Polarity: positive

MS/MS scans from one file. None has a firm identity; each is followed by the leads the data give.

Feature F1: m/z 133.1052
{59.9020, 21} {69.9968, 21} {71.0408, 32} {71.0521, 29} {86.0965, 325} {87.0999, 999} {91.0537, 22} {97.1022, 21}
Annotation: Mass differences fit CH2O2 to 87.0999.

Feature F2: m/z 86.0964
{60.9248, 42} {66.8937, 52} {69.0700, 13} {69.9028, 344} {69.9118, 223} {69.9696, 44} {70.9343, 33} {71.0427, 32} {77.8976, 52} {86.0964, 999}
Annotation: Tentative composition C5H12N+.

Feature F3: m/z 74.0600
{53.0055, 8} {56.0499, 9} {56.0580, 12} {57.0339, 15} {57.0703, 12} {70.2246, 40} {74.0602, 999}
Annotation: Ion C3H8NO+, likely [M+H]+ of C3H7NO; structure open.

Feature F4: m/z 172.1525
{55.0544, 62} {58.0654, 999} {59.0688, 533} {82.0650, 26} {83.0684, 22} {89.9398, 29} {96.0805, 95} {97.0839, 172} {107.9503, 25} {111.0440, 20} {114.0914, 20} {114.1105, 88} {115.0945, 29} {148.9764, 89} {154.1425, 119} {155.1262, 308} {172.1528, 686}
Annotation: Mass differences fit NH3 to 155.1262, H2O to 154.1425.

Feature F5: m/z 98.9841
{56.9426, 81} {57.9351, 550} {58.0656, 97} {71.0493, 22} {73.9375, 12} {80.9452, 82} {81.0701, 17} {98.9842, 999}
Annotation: Reads as inorganic or metal-containing ion. Estimated probability 0.80.

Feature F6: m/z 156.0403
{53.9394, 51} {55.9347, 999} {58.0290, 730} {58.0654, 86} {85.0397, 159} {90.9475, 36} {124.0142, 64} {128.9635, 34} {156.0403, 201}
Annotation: By mass alone: 85.0397 C3H5N2O+, 58.0654 C3H8N+, 58.0290 C2H4NO+.

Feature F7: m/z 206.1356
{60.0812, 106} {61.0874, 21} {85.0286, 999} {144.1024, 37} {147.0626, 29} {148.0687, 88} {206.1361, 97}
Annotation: Unassigned.

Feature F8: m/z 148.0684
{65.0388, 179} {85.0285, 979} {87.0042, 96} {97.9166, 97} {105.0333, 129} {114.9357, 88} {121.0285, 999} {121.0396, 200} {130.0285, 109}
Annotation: Not annotated.

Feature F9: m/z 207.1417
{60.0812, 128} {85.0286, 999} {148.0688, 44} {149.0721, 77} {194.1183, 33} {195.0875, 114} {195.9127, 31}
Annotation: No confident match or formula.

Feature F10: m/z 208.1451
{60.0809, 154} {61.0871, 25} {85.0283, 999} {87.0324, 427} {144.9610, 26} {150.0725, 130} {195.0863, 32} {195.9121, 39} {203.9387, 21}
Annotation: By mass alone: 60.0809 C3H10N+.

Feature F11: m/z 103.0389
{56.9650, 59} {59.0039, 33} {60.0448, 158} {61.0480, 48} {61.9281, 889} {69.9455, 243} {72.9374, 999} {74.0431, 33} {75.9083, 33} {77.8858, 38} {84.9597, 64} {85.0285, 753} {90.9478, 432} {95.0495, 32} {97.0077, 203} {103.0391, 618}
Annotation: Ion C4H7O3+, likely [M+H]+ of C4H6O3; structure open. Some main peaks are unassigned, so the spectrum may be mixed.

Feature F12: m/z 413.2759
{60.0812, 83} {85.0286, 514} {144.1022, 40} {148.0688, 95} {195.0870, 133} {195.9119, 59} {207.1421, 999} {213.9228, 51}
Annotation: The ion at 207.1421 would be the monomer if this is a proton-bound dimer. By mass alone: 85.0286 C4H5O2+, 60.0812 C3H10N+. Often a marker: 85.0286 (the acylcarnitine marker); isomers are possible.

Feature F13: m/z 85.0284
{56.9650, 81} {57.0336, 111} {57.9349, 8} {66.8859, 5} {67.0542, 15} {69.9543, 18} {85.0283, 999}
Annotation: Composition C4H5O2+; not identified further.

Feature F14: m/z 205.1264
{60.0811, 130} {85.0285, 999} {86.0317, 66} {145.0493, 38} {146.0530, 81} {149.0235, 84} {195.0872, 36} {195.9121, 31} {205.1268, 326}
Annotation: Unassigned.

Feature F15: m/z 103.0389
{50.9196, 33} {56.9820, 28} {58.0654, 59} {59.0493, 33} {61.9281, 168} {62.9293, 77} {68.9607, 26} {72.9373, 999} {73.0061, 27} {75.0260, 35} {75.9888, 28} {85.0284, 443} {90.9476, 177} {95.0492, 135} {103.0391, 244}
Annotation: Ion C4H7O3+, likely [M+H]+ of C4H6O3; structure open. Some main peaks are unassigned, so the spectrum may be mixed.
